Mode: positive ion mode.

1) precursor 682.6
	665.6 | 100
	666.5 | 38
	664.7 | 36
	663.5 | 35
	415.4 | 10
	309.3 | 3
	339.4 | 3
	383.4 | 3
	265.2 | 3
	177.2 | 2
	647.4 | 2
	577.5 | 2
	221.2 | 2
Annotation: Likely inorganic or metal-containing ion. It comes off at 21.5 min.

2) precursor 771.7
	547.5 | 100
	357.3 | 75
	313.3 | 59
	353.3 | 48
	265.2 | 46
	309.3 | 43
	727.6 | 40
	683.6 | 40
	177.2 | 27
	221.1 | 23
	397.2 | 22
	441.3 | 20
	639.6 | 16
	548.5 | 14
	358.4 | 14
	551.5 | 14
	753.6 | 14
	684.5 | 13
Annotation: Ion formula probably C49H87O6+. It comes off at 25.9 min.

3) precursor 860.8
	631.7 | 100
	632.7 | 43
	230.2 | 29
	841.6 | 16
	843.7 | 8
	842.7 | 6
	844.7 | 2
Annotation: Ion formula probably C54H102NO6+. It comes off at 27.5 min.

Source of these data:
Source: Natrarchaeobius haloalkaliphilus
MS platform: LTQ XL
Sample metadata: material: archaeal biomass lipid extract; setting: hypersaline lake isolate
Title: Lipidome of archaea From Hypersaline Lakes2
Tags: amylolytic natronoarchaea, sulfur-respiring haloarchaea, hypersaline lakes, lipids, archaea
